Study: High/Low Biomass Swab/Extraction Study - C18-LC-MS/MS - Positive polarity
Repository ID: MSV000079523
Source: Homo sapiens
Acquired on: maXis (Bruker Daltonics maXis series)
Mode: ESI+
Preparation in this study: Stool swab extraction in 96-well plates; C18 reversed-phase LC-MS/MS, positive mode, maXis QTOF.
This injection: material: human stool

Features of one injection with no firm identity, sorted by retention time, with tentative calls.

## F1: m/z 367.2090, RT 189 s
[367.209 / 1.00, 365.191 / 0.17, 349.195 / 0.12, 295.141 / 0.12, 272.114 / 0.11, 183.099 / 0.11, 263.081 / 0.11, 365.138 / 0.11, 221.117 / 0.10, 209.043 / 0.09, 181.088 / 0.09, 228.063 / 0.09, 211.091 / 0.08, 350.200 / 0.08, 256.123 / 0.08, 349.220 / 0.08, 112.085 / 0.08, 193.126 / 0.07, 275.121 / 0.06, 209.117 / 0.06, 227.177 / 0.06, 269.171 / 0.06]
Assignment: Best ion formula, uncertain: C18H32NaO6+. The call may need more than this one scan.

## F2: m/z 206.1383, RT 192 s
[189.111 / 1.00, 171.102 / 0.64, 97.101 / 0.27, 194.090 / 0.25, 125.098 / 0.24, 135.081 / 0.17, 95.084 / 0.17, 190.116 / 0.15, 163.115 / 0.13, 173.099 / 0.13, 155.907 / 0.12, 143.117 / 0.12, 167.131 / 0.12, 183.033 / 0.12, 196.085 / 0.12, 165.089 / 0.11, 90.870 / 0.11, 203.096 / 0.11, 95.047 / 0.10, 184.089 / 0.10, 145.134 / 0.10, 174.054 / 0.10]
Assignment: The ion is C9H20NO4+. Some main peaks are unassigned, so the spectrum may be mixed.

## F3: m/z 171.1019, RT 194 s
[125.095 / 1.00 C8H13O+ (loss of CH2O2), 97.101 / 0.65 C7H13+ (loss of C2H2O3), 171.101 / 0.36 C9H15O3+ precursor, 107.086 / 0.28 C8H11+ (loss of CH2O2 + H2O), 126.099 / 0.13, 153.091 / 0.12 C9H13O2+ (loss of H2O), 83.085 / 0.11 C6H11+ (loss of C3H4O3), 101.061 / 0.10 C5H9O2+ (loss of C4H6O), 93.068 / 0.09, 160.075 / 0.08, 154.095 / 0.08, 83.049 / 0.07 C5H7O+ (loss of C4H8O2), 125.118 / 0.07, 155.103 / 0.07, 164.984 / 0.07, 112.106 / 0.07, 80.057 / 0.07, 119.007 / 0.07, 135.078 / 0.07, 98.103 / 0.07, 111.078 / 0.06, 113.073 / 0.06]
Assignment: The ion is C9H15O3+. A better scan would help confirm this.

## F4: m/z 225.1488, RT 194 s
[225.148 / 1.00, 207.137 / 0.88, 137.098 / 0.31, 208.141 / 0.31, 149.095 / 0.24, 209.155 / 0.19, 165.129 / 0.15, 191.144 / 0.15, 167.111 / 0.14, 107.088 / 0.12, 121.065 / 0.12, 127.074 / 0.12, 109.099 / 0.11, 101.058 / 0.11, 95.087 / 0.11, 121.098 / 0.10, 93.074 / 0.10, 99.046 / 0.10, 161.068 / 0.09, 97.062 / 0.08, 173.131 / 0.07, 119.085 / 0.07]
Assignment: The ion is C13H21O3+.

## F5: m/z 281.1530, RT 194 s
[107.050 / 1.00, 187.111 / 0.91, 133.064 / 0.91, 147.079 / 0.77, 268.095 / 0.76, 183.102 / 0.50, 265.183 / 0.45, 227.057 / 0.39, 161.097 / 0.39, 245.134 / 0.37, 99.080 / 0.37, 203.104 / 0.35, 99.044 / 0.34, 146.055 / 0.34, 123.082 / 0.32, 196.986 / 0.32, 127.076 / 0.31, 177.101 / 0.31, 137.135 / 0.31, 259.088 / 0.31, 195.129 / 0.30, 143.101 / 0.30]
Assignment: Losses from the precursor: C6H6 to 203.104. Ranked ion formulas (unconfirmed): C19H21O2+, score 0.55. Under C19H21O2+: assigned ions: 245.134 C19H17+, 187.111 C13H15O+, 161.097 C11H13O+, 133.064 C9H9O+, 127.076 C7H11O2+, 107.050 C7H7O+, 99.080 C6H11O+, 99.044 C5H7O2+. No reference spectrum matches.

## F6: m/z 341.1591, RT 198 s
[169.049 / 1.00 C8H9O4+, 170.058 / 0.56, 341.158 / 0.43 C17H25O7+ precursor, 163.074 / 0.14, 339.175 / 0.10, 291.123 / 0.09 C16H19O5+ (loss of CH6O2), 305.133 / 0.09, 171.060 / 0.08, 177.055 / 0.07 C10H9O3+, 211.097 / 0.07 C11H15O4+, 291.151 / 0.06, 305.172 / 0.06, 263.130 / 0.06 C15H19O4+ (loss of C2H6O3), 123.078 / 0.06, 214.098 / 0.06, 249.146 / 0.06, 323.154 / 0.06, 289.169 / 0.06, 307.189 / 0.06, 246.148 / 0.05, 325.105 / 0.05, 141.055 / 0.05 C7H9O3+]
Assignment: C17H25O7+; most likely C17H24O7 as [M+H]+. No structure assigned. A better scan would help confirm this.

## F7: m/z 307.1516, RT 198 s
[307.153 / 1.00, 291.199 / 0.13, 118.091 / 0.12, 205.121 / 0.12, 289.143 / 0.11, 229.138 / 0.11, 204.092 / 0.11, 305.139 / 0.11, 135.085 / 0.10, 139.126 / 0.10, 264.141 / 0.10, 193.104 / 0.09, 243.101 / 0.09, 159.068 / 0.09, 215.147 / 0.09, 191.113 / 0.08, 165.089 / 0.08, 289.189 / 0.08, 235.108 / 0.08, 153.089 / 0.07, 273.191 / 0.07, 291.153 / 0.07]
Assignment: Best ion formula, uncertain: C15H24NaO5+. Another ion of the same compound would help confirm this.

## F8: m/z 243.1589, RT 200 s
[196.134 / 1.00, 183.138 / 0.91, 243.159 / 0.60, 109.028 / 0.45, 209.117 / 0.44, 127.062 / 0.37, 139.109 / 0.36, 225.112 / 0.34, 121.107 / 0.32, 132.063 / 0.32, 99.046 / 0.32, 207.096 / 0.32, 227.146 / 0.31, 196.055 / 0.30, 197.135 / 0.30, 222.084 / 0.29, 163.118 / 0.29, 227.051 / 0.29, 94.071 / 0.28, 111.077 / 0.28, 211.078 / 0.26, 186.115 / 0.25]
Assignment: Best ion formula, uncertain: C13H23O4+. Another ion of the same compound would help confirm this. Some main peaks are unassigned, so the spectrum may be mixed.

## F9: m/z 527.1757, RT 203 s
[181.049 / 1.00 C9H9O4+, 185.081 / 0.29 C9H13O4+, 199.061 / 0.12 C9H11O5+, 343.103 / 0.11 C15H19O9+, 153.056 / 0.09 C8H9O3+, 325.094 / 0.08 C15H17O8+, 182.052 / 0.07, 319.151 / 0.05, 525.268 / 0.04, 143.103 / 0.04, 149.060 / 0.04 C9H9O2+, 323.110 / 0.04, 139.074 / 0.03, 421.170 / 0.03, 211.097 / 0.03, 109.029 / 0.03, 285.139 / 0.03]
Assignment: [M+H]+ of C24H30O13; a weak lead is COc1cc(C(=O)OCC2OC(Oc3cc(OC)c(OC)c(OC)c3)C(O)C(O)C2O)cc(OC)c1O or something close to it.
Possible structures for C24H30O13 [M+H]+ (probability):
- COc1cc(C(=O)OCC2OC(Oc3cc(OC)c(OC)c(OC)c3)C(O)C(O)C2O)cc(OC)c1O, p=0.12
- COc1cc(OC)c(OC2OC(COC(=O)c3cc(OC)c(O)c(OC)c3)C(O)C(O)C2O)c(OC)c1 (in silico), p=0.04
- other, p=0.84

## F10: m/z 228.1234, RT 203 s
[149.060 / 1.00 C9H9O2+ (*CCOC(=O)c1ccccc1), 105.035 / 0.28, 211.097 / 0.23 C11H15O4+ (loss of NH3), 150.062 / 0.10, 212.103 / 0.08, 209.159 / 0.05, 109.100 / 0.05 C8H13+, 121.102 / 0.04 C9H13+, 160.991 / 0.04, 173.132 / 0.04, 95.084 / 0.03, 197.012 / 0.03, 209.113 / 0.03]
Assignment: Likely 2-(2-Hydroxyethoxy)ethyl benzoate, O=C(OCCOCCO)c1ccccc1 (C11H14O4, [M+NH4]+). A better scan would help confirm this.
Possible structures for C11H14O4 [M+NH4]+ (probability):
- 2-(2-Hydroxyethoxy)ethyl benzoate, O=C(OCCOCCO)c1ccccc1, p=0.71
- other, p=0.29

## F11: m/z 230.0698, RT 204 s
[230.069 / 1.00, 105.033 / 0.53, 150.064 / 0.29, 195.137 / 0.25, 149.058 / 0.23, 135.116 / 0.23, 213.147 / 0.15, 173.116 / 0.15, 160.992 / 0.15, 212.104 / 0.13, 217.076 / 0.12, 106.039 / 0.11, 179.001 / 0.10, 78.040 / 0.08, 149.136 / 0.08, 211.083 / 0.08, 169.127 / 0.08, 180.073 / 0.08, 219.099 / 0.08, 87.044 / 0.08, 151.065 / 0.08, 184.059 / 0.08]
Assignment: By mass alone: 87.044 C4H7O2+. Formula: undetermined. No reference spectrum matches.

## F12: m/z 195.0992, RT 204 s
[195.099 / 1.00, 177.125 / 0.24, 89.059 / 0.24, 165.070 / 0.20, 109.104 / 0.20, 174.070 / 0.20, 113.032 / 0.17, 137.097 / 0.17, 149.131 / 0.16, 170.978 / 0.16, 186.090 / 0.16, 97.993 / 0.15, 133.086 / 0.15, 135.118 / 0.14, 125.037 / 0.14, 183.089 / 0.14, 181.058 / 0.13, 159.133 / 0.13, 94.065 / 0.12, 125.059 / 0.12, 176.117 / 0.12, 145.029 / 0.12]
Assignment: The ion is C9H16NaO3+. Another ion of the same compound would help confirm this. Some main peaks are unassigned, so the spectrum may be mixed.

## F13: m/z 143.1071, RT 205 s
[125.097 / 1.00 C8H13O+ (loss of H2O), 143.106 / 0.88 C8H15O2+ precursor, 97.101 / 0.25 C7H13+ (loss of CH2O2), 107.088 / 0.13, 85.066 / 0.12 C5H9O+ (loss of C3H6O), 83.086 / 0.09 C6H11+ (loss of C2H4O2), 140.073 / 0.09, 87.045 / 0.08 C4H7O2+ (loss of C4H8), 125.984 / 0.08, 101.097 / 0.08 C6H13O+ (loss of C2H2O), 139.006 / 0.08, 139.983 / 0.08, 118.938 / 0.08, 92.904 / 0.07, 126.098 / 0.07, 106.982 / 0.07, 124.993 / 0.06, 98.103 / 0.06, 108.089 / 0.06, 125.884 / 0.05, 82.911 / 0.04, 124.839 / 0.04]
Assignment: C8H15O2+; most likely C8H14O2 as [M+H]+. No structure assigned. A better scan would help confirm this.
Possible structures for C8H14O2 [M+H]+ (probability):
- CCCC1CCCC(=O)O1, p=0.34
- gamma-Octanolactone, CCCCC1CCC(=O)O1, p=0.11
- other, p=0.55

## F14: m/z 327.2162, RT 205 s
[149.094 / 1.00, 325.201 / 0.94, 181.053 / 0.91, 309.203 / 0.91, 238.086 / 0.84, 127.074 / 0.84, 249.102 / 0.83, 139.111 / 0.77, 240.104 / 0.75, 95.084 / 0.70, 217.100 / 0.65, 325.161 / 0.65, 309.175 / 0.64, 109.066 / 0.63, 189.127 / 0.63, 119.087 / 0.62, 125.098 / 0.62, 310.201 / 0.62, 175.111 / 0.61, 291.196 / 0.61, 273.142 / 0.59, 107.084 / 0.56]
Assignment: Best ion formula, uncertain: C18H31O5+. Some main peaks are unassigned, so the spectrum may be mixed.

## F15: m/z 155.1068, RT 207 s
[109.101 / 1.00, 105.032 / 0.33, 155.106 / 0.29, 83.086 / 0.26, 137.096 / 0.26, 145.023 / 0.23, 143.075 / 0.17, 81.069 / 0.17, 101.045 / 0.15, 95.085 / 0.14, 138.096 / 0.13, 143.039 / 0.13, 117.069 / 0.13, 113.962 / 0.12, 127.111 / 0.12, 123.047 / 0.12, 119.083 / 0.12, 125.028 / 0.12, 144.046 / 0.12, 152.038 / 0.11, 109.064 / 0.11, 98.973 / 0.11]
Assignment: The ion is C9H15O2+.
